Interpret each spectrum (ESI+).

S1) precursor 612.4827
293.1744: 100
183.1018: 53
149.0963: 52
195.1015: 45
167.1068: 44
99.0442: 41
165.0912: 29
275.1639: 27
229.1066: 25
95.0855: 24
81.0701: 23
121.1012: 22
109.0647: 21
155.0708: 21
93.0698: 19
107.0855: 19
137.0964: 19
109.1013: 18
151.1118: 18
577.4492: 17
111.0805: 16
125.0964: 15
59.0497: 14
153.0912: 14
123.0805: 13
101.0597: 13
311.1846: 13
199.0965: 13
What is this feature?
Ion formula probably C35H66NO7+. Retention 377 s.
Annotated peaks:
- 577.4492: C35H61O6+ loss of H2O + NH3
- 311.1846: C17H27O5+
- 293.1744: C17H25O4+
- 275.1639: C17H23O3+
- 229.1066: C11H17O5+
- 199.0965: C10H15O4+
- 195.1015: C11H15O3+
- 183.1018: C10H15O3+
- 167.1068: C10H15O2+
- 165.0912: C10H13O2+
- 155.0708: C8H11O3+
- 153.0912: C9H13O2+
- 151.1118: C10H15O+
- 149.0963: C10H13O+
- 137.0964: C9H13O+
- 111.0805: C7H11O+
- 109.1013: C8H13+
- 109.0647: C7H9O+
- 107.0855: C8H11+
- 101.0597: C5H9O2+
- 99.0442: C5H7O2+
- 95.0855: C7H11+
- 93.0698: C7H9+
- 81.0701: C6H9+
- 59.0497: C3H7O+

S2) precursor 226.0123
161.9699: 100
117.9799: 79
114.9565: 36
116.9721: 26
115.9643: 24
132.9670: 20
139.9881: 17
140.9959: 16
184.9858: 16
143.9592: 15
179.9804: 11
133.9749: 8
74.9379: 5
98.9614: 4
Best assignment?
Likely inorganic or metal-containing ion. Retention 389 s.

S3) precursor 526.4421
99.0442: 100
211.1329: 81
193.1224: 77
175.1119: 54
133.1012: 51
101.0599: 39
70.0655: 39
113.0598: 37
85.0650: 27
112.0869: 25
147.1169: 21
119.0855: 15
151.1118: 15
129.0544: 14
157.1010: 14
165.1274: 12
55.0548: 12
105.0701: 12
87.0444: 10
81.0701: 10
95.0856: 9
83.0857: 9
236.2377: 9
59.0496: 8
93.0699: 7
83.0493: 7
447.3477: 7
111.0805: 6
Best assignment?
By mass alone: 157.1010 C12H13+, 151.1118 C10H15O+, 147.1169 C11H15+, 119.0855 C9H11+, 113.0598 C6H9O2+, 112.0869 C5H10N3+, 105.0701 C8H9+, 101.0599 C5H9O2+, 99.0442 C5H7O2+, 95.0856 C7H11+, 93.0699 C7H9+, 87.0444 C4H7O2+, 85.0650 C5H9O+, 83.0857 C6H11+, 83.0493 C5H7O+, 81.0701 C6H9+, 70.0655 C4H8N+, 59.0496 C3H7O+, 55.0548 C4H7+. Retention 386 s.

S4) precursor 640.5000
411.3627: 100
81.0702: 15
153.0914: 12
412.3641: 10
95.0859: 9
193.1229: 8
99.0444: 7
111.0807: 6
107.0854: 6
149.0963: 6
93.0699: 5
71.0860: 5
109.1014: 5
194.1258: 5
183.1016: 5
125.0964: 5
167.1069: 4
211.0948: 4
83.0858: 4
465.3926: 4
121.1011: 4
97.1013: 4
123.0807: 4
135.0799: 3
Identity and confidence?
By mass alone: 149.0963 C10H13O+, 111.0807 C7H11O+, 109.1014 C8H13+, 107.0854 C8H11+, 99.0444 C5H7O2+, 95.0859 C7H11+, 93.0699 C7H9+, 81.0702 C6H9+, 71.0860 C5H11+. Retention 389 s.

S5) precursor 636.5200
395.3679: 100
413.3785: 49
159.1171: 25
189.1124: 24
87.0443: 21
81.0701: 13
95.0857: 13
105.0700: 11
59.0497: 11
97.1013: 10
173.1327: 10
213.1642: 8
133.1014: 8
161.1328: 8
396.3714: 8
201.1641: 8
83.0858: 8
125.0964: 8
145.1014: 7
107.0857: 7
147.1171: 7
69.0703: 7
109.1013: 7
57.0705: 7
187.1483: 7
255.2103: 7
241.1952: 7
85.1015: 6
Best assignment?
Ion formula probably C38H70NO6+. Retention 388 s.
Annotated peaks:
- 413.3785: C29H49O+
- 255.2103: C19H27+
- 241.1952: C18H25+
- 213.1642: C16H21+
- 201.1641: C15H21+
- 189.1124: C9H17O4+
- 187.1483: C14H19+
- 173.1327: C13H17+
- 161.1328: C12H17+
- 159.1171: C12H15+
- 147.1171: C11H15+
- 145.1014: C11H13+
- 109.1013: C8H13+
- 107.0857: C8H11+
- 105.0700: C8H9+
- 97.1013: C7H13+
- 95.0857: C7H11+
- 87.0443: C4H7O2+
- 85.1015: C6H13+
- 83.0858: C6H11+
- 81.0701: C6H9+
- 69.0703: C5H9+
- 59.0497: C3H7O+
- 57.0705: C4H9+

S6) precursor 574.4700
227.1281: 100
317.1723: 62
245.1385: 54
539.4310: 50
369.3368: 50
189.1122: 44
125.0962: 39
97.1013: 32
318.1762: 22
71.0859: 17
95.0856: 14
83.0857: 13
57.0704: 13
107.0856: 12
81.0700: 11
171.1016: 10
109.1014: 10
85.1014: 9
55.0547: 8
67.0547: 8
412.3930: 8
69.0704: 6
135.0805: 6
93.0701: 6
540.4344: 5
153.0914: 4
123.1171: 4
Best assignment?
Ion formula probably C32H64NO7+. Retention 374 s.
Annotated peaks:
- 539.4310: C32H59O6+ loss of H2O + NH3
- 412.3930: C29H50N+ loss of C3H14O7
- 369.3368: C23H45O3+
- 245.1385: C12H21O5+
- 227.1281: C12H19O4+
- 189.1122: C9H17O4+
- 171.1016: C9H15O3+
- 153.0914: C9H13O2+
- 135.0805: C9H11O+
- 109.1014: C8H13+
- 107.0856: C8H11+
- 97.1013: C7H13+
- 95.0856: C7H11+
- 93.0701: C7H9+
- 85.1014: C6H13+
- 83.0857: C6H11+
- 81.0700: C6H9+
- 71.0859: C5H11+
- 69.0704: C5H9+
- 67.0547: C5H7+
- 57.0704: C4H9+
- 55.0547: C4H7+

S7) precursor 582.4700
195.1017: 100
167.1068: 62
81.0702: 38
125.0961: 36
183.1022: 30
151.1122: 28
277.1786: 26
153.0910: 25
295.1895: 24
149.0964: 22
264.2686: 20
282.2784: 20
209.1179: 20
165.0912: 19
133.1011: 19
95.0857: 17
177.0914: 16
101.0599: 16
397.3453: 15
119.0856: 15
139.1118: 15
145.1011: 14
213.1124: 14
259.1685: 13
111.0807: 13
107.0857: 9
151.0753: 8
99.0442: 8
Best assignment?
By mass alone: 151.1122 C10H15O+, 149.0964 C10H13O+, 145.1011 C11H13+, 119.0856 C9H11+, 111.0807 C7H11O+, 107.0857 C8H11+, 101.0599 C5H9O2+, 99.0442 C5H7O2+, 95.0857 C7H11+, 81.0702 C6H9+. Formula candidates: C34H64NO6+ 0.21. Retention 381 s.

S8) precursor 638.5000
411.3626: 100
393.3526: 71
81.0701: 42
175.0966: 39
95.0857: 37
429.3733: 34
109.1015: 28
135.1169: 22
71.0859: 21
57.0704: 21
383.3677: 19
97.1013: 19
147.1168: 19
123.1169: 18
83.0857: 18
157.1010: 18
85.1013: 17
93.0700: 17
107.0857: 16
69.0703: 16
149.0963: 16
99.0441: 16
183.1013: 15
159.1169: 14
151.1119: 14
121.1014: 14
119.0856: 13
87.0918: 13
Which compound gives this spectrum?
Ion formula probably C37H68NO7+. This ion alone may not settle the call. Retention 374 s.
Annotated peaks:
- 429.3733: C29H49O2+
- 383.3677: C28H47+
- 183.1013: C10H15O3+
- 175.0966: C8H15O4+
- 159.1169: C12H15+
- 157.1010: C12H13+
- 151.1119: C10H15O+
- 149.0963: C10H13O+
- 147.1168: C11H15+
- 135.1169: C10H15+
- 123.1169: C9H15+
- 119.0856: C9H11+
- 109.1015: C8H13+
- 107.0857: C8H11+
- 99.0441: C5H7O2+
- 97.1013: C7H13+
- 95.0857: C7H11+
- 93.0700: C7H9+
- 85.1013: C6H13+
- 83.0857: C6H11+
- 81.0701: C6H9+
- 71.0859: C5H11+
- 69.0703: C5H9+
- 57.0704: C4H9+

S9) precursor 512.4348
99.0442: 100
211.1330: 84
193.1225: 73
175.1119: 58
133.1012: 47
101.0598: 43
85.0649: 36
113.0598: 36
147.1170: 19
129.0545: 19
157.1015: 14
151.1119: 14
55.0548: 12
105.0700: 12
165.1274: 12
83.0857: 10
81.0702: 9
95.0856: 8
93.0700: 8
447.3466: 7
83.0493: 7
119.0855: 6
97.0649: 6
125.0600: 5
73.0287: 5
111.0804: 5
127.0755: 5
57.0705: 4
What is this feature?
By mass alone: 157.1015 C12H13+, 151.1119 C10H15O+, 147.1170 C11H15+, 125.0600 C7H9O2+, 119.0855 C9H11+, 113.0598 C6H9O2+, 105.0700 C8H9+, 101.0598 C5H9O2+, 99.0442 C5H7O2+, 97.0649 C6H9O+, 95.0856 C7H11+, 93.0700 C7H9+, 85.0649 C5H9O+, 83.0857 C6H11+, 83.0493 C5H7O+, 81.0702 C6H9+, 73.0287 C3H5O2+, 55.0548 C4H7+. Retention 374 s.

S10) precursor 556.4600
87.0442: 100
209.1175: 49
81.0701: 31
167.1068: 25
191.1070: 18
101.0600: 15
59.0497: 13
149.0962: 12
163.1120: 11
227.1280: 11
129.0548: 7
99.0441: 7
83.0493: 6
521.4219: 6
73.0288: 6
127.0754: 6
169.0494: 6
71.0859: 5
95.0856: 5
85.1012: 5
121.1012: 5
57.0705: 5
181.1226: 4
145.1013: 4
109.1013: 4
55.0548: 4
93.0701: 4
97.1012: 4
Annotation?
Likely formula C32H58O6 ([M+NH4]+, ion C32H62NO6+). Retention 379 s.
Annotated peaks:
- 521.4219: C32H57O5+ loss of H2O + NH3
- 227.1280: C12H19O4+
- 209.1175: C12H17O3+
- 191.1070: C12H15O2+
- 181.1226: C11H17O2+
- 169.0494: C8H9O4+
- 167.1068: C10H15O2+
- 163.1120: C11H15O+
- 149.0962: C10H13O+
- 145.1013: C11H13+
- 129.0548: C6H9O3+
- 127.0754: C7H11O2+
- 101.0600: C5H9O2+
- 99.0441: C5H7O2+
- 95.0856: C7H11+
- 87.0442: C4H7O2+
- 85.1012: C6H13+
- 83.0493: C5H7O+
- 81.0701: C6H9+
- 73.0288: C3H5O2+
- 71.0859: C5H11+
- 59.0497: C3H7O+
- 57.0705: C4H9+

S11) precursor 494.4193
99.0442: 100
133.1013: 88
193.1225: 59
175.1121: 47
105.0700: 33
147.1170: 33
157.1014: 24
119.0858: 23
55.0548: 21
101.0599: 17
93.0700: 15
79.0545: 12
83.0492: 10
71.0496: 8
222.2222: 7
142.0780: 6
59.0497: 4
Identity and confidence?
Likely formula C30H52O4 ([M+NH4]+, ion C30H56NO4+). Retention 389 s.
Annotated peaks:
- 222.2222: C15H28N+
- 193.1225: C12H17O2+
- 175.1121: C12H15O+
- 157.1014: C12H13+
- 147.1170: C11H15+
- 119.0858: C9H11+
- 105.0700: C8H9+
- 101.0599: C5H9O2+
- 99.0442: C5H7O2+
- 93.0700: C7H9+
- 83.0492: C5H7O+
- 79.0545: C6H7+
- 71.0496: C4H7O+
- 59.0497: C3H7O+
- 55.0548: C4H7+

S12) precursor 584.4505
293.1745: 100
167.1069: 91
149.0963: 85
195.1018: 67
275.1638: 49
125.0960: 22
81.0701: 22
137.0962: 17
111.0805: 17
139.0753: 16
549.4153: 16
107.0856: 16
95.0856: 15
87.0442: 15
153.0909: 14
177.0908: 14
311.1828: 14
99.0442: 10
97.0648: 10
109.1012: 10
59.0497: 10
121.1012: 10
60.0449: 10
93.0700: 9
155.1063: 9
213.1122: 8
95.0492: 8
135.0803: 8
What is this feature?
Likely formula C33H58O7 ([M+NH4]+, ion C33H62NO7+). Retention 373 s.
Annotated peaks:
- 549.4153: C33H57O6+ loss of H2O + NH3
- 293.1745: C17H25O4+
- 275.1638: C17H23O3+
- 213.1122: C11H17O4+
- 195.1018: C11H15O3+
- 177.0908: C11H13O2+
- 167.1069: C10H15O2+
- 155.1063: C9H15O2+
- 153.0909: C9H13O2+
- 149.0963: C10H13O+
- 139.0753: C8H11O2+
- 137.0962: C9H13O+
- 135.0803: C9H11O+
- 111.0805: C7H11O+
- 109.1012: C8H13+
- 107.0856: C8H11+
- 99.0442: C5H7O2+
- 97.0648: C6H9O+
- 95.0856: C7H11+
- 95.0492: C6H7O+
- 93.0700: C7H9+
- 87.0442: C4H7O2+
- 81.0701: C6H9+
- 59.0497: C3H7O+

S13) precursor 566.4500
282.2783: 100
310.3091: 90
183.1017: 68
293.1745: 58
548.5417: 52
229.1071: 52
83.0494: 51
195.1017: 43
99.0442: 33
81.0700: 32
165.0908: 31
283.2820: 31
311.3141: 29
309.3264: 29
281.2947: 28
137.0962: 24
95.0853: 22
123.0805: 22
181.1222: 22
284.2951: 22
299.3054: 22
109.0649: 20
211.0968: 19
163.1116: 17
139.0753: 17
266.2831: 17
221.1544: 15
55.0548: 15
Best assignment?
By mass alone: 137.0962 C9H13O+, 109.0649 C7H9O+, 99.0442 C5H7O2+, 95.0853 C7H11+, 83.0494 C5H7O+, 81.0700 C6H9+, 55.0548 C4H7+. Retention 385 s.

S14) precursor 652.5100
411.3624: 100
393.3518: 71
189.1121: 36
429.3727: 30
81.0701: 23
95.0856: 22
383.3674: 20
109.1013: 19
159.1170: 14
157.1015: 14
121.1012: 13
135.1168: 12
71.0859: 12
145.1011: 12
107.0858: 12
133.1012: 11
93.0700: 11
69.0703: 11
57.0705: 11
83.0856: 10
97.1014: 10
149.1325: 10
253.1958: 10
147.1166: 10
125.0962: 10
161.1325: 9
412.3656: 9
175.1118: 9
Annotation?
By mass alone: 161.1325 C12H17+, 159.1170 C12H15+, 157.1015 C12H13+, 149.1325 C11H17+, 147.1166 C11H15+, 145.1011 C11H13+, 135.1168 C10H15+, 109.1013 C8H13+, 107.0858 C8H11+, 97.1014 C7H13+, 95.0856 C7H11+, 93.0700 C7H9+, 83.0856 C6H11+, 81.0701 C6H9+, 71.0859 C5H11+, 69.0703 C5H9+, 57.0705 C4H9+. Retention 381 s.

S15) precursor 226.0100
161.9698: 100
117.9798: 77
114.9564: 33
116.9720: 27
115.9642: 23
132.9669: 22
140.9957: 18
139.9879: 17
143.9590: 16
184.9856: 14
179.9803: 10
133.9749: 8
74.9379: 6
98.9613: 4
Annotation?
Likely inorganic or metal-containing ion. Retention 378 s.

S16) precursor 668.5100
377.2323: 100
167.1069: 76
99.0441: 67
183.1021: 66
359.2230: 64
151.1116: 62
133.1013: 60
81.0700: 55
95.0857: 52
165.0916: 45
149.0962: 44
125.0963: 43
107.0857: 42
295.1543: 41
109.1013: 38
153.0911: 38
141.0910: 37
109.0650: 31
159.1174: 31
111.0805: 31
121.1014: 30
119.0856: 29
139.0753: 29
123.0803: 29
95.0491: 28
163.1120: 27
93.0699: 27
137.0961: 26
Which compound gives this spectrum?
Likely formula C38H66O8 ([M+NH4]+, ion C38H70NO8+). Retention 377 s.
Annotated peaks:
- 359.2230: C22H31O4+
- 295.1543: C16H23O5+
- 183.1021: C10H15O3+
- 167.1069: C10H15O2+
- 165.0916: C10H13O2+
- 163.1120: C11H15O+
- 159.1174: C12H15+
- 153.0911: C9H13O2+
- 151.1116: C10H15O+
- 149.0962: C10H13O+
- 141.0910: C8H13O2+
- 139.0753: C8H11O2+
- 137.0961: C9H13O+
- 119.0856: C9H11+
- 111.0805: C7H11O+
- 109.1013: C8H13+
- 109.0650: C7H9O+
- 107.0857: C8H11+
- 99.0441: C5H7O2+
- 95.0857: C7H11+
- 95.0491: C6H7O+
- 93.0699: C7H9+
- 81.0700: C6H9+

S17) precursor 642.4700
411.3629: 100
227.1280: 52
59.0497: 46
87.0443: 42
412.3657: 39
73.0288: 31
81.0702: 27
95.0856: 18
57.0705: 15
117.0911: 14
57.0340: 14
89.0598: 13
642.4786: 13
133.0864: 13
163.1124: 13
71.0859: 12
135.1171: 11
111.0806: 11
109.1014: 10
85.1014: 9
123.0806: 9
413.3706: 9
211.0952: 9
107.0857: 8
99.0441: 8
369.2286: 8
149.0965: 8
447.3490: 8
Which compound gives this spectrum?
Ion formula probably C37H65NNaO6+. This ion alone may not settle the call. Retention 388 s.
Annotated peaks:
- 642.4786: C37H65NNaO6+ (precursor)
- 447.3490: C28H47O4+ loss of C9H18NNaO2
- 411.3629: C29H47O+
- 369.2286: C20H33O6+
- 227.1280: C12H19O4+
- 211.0952: C9H16NaO4+
- 163.1124: C11H15O+
- 149.0965: C10H13O+
- 135.1171: C10H15+
- 117.0911: C6H13O2+
- 111.0806: C7H11O+
- 109.1014: C8H13+
- 107.0857: C8H11+
- 99.0441: C5H7O2+
- 95.0856: C7H11+
- 87.0443: C4H7O2+
- 85.1014: C6H13+
- 81.0702: C6H9+
- 73.0288: C3H5O2+
- 71.0859: C5H11+
- 59.0497: C3H7O+
- 57.0705: C4H9+
- 57.0340: C3H5O+

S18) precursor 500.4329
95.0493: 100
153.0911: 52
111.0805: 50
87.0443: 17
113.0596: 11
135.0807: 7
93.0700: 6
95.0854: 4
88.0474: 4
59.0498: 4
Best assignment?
By mass alone: 135.0807 C9H11O+, 111.0805 C7H11O+, 95.0493 C6H7O+, 93.0700 C7H9+, 87.0443 C4H7O2+. Formula candidates: C29H58NO5+ 0.50. Retention 380 s.

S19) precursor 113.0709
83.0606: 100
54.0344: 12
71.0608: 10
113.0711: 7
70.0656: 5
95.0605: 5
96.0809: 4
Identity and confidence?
Likely formula C5H8N2O ([M+H]+, ion C5H9N2O+). Retention 388 s.
Annotated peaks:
- 113.0711: C5H9N2O+ (precursor)
- 95.0605: C5H7N2+ loss of H2O
- 83.0606: C4H7N2+ loss of CH2O
- 71.0608: C3H7N2+ loss of C2H2O
- 70.0656: C4H8N+ loss of HNCO
- 54.0344: C3H4N+ loss of C2H5NO

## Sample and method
Organism: Homo sapiens
MS platform: Q Exactive
Sample metadata: material: feces; method: C18 positive ESI, Q Exactive; clinical group: healthy; extract: ethanol-water (9:1)
Data set: Amerindians UrbanizationGradient
Keywords: feces, urine, skin, urban
